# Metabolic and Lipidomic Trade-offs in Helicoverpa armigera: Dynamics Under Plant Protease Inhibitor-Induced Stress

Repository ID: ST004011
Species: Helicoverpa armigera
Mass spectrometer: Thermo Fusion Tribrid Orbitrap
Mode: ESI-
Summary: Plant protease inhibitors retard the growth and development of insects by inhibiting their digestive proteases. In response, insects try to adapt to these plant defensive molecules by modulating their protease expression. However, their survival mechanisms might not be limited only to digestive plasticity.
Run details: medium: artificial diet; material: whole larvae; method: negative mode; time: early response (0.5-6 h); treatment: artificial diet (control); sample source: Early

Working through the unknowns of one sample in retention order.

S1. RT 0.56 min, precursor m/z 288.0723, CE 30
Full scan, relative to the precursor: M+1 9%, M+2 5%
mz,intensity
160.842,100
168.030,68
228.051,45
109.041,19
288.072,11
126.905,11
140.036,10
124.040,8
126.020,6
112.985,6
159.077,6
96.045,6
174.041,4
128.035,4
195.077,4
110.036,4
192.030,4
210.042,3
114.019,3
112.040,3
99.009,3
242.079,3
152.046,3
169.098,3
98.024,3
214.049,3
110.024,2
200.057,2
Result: Neutral losses: C2H4O2 to 228.051. No confident formula. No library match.

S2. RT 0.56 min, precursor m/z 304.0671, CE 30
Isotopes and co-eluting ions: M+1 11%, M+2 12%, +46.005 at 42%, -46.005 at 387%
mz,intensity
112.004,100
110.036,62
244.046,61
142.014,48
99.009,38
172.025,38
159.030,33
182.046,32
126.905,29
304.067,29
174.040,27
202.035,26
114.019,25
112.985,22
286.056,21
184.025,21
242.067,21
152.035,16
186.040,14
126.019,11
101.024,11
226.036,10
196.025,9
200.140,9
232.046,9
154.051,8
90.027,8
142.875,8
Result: Tentative composition C11H14NO9-.
Annotated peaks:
m/z 304.067 C11H14NO9- (precursor)
m/z 286.056 C11H12NO8- (loss of H2O)
m/z 244.046 C9H10NO7- (loss of C2H4O2)
m/z 242.067 C10H12NO6- (loss of CH2O3)
m/z 232.046 C8H10NO7- (loss of C3H4O2)
m/z 226.036 C9H8NO6- (loss of C2H6O3)
m/z 202.035 C7H8NO6- (loss of C4H6O3)
m/z 196.025 C8H6NO5- (loss of C3H8O4)
m/z 186.040 C7H8NO5- (loss of C4H6O4)
m/z 184.025 C7H6NO5- (loss of C4H8O4)
m/z 182.046 C8H8NO4- (loss of C3H6O5)
m/z 174.040 C6H8NO5- (loss of C5H6O4)
m/z 172.025 C6H6NO5- (loss of C5H8O4)
m/z 159.030 C6H7O5- (loss of C5H7NO4)
m/z 154.051 C7H8NO3- (loss of C4H6O6)
m/z 152.035 C7H6NO3- (loss of C4H8O6)
m/z 142.014 C5H4NO4- (loss of C6H10O5)
m/z 126.019 C5H4NO3- (loss of C6H10O6)
m/z 114.019 C4H4NO3- (loss of C7H10O6)
m/z 112.004 C4H2NO3- (loss of C7H12O6)
m/z 101.024 C4H5O3-
m/z 99.009 C4H3O3-

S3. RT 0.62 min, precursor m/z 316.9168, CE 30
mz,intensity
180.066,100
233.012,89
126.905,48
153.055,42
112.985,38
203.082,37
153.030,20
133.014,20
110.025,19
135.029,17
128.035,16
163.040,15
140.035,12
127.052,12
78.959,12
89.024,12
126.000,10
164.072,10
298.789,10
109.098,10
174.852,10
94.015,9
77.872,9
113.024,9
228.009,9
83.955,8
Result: No confident formula. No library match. The spectrum may be mixed.

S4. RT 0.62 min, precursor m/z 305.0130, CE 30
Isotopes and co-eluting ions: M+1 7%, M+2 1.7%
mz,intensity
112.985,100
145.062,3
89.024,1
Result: Likely inorganic or metal-containing ion.

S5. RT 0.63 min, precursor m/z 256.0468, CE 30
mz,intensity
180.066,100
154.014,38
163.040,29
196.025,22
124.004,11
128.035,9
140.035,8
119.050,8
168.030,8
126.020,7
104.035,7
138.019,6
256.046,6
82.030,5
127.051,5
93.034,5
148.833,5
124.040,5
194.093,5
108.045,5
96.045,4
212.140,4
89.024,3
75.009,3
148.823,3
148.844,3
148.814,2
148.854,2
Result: Likely formula C10H13NO8 ([M-H-H2O]-, ion C10H10NO7-). This ion alone may not settle the call. The spectrum may be mixed.
Annotated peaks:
m/z 256.046 C10H10NO7- (precursor)
m/z 196.025 C8H6NO5- (loss of C2H4O2)
m/z 168.030 C7H6NO4- (loss of C3H4O3)
m/z 163.040 C9H7O3- (loss of CH3NO4)
m/z 154.014 C6H4NO4- (loss of C4H6O3)
m/z 140.035 C6H6NO3- (loss of C4H4O4)
m/z 138.019 C6H4NO3- (loss of C4H6O4)
m/z 128.035 C5H6NO3- (loss of C5H4O4)
m/z 126.020 C5H4NO3- (loss of C5H6O4)
m/z 124.040 C6H6NO2- (loss of C4H4O5)
m/z 119.050 C8H7O- (loss of C2H3NO6)
m/z 108.045 C6H6NO- (loss of C4H4O6)
m/z 104.035 C3H6NO3- (loss of C7H4O4)
m/z 96.045 C5H6NO- (loss of C5H4O6)
m/z 93.034 C6H5O- (loss of C4H5NO6)
m/z 82.030 C4H4NO- (loss of C6H6O6)

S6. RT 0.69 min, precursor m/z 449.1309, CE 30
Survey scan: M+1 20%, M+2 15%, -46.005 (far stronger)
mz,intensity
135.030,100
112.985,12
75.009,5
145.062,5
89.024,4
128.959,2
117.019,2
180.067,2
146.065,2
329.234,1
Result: Tentative composition C18H25O13-. This ion alone may not settle the call.
Annotated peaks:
m/z 135.030 C4H7O5-
m/z 89.024 C3H5O3-
m/z 75.009 C2H3O3-

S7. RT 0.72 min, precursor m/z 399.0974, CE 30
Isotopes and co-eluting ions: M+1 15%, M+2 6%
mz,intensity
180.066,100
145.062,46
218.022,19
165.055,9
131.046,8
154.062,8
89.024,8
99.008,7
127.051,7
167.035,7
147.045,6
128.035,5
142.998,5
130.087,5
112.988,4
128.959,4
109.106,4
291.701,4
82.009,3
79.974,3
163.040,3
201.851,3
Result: Ranked ion formulas (unconfirmed): C15H19N4O7S- (84% of fragment height). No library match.

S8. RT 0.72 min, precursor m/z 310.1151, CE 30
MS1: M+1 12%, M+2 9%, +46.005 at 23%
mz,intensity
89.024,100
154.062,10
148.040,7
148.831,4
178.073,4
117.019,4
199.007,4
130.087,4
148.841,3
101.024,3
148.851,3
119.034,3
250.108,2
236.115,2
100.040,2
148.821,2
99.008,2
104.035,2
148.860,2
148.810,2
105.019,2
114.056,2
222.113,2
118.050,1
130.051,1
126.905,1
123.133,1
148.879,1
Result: Tentative composition C11H20NO9-.
Annotated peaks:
m/z 148.040 C8H6NO2- (loss of C3H14O7)
m/z 117.019 C4H5O4- (loss of C7H15NO5)
m/z 89.024 C3H5O3-

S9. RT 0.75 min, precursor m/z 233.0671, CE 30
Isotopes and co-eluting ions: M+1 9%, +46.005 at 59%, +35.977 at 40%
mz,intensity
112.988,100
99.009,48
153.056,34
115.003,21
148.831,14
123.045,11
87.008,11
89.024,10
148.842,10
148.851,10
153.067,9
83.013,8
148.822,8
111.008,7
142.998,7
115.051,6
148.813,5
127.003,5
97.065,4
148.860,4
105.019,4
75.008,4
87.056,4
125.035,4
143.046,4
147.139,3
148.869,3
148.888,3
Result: Tentative composition C9H13O7-.
Annotated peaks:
m/z 153.056 C8H9O3- (loss of CH4O4)
m/z 142.998 C5H3O5- (loss of C4H10O2)
m/z 127.003 C5H3O4- (loss of C4H10O3)
m/z 123.045 C7H7O2- (loss of C2H6O5)
m/z 115.003 C4H3O4- (loss of C5H10O3)
m/z 112.988 C4HO4- (loss of C5H12O3)
m/z 111.008 C5H3O3- (loss of C4H10O4)
m/z 105.019 C3H5O4- (loss of C6H8O3)
m/z 99.009 C4H3O3- (loss of C5H10O4)
m/z 97.065 C6H9O- (loss of C3H4O6)
m/z 89.024 C3H5O3- (loss of C6H8O4)
m/z 87.008 C3H3O3- (loss of C6H10O4)
m/z 83.013 C4H3O2- (loss of C5H10O5)
m/z 75.008 C2H3O3- (loss of C7H10O4)

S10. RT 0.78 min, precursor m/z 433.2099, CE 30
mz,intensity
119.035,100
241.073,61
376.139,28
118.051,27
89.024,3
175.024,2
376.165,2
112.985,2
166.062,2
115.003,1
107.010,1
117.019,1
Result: Ranked ion formulas (unconfirmed): C21H29N4O6- (97% of fragment height). The first would be C21H30N4O6 as [M-H]-. If C21H29N4O6-: main product ions: 241.073 C12H9N4O2-, 119.035 C4H7O4-, 118.051 C4H8NO3-. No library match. The spectrum may be mixed.

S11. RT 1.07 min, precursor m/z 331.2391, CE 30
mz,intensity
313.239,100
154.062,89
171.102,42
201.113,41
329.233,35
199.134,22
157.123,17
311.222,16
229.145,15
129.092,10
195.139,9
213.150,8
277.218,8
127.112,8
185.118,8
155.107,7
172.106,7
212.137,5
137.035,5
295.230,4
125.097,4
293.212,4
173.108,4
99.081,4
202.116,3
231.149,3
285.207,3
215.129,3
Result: No confident formula. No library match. The spectrum may be mixed.

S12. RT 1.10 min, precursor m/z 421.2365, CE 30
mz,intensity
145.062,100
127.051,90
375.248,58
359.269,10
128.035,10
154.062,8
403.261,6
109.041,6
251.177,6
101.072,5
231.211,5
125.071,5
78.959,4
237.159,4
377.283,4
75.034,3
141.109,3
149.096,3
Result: No confident formula. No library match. The spectrum may be mixed.

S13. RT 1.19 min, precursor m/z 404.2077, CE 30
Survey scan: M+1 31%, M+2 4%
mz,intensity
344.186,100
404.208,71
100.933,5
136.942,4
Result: Tentative composition C22H30NO6-.
Annotated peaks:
m/z 404.208 C22H30NO6- (precursor)
m/z 344.186 C20H26NO4- (loss of C2H4O2)

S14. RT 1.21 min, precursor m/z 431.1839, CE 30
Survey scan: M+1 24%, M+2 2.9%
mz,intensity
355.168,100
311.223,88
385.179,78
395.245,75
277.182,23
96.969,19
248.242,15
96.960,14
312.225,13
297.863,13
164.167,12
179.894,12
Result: Neutral losses: CH2O2 to 385.179. Ranked ion formulas (unconfirmed): C20H32O8P- (55% of fragment height); C19H31N2O7S- (54% of fragment height). If C20H32O8P-: main product ions: 385.179 C19H30O6P-, 355.168 C18H28O5P-, 311.223 C18H31O4-, 277.182 C17H25O3-, 96.969 H2O4P-. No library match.

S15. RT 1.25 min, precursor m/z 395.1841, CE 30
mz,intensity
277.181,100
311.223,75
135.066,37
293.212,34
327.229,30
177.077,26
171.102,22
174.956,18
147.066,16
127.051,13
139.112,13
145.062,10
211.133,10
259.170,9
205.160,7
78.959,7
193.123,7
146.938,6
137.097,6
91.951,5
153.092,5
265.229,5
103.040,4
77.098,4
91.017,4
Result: No confident formula. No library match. The spectrum may be mixed.
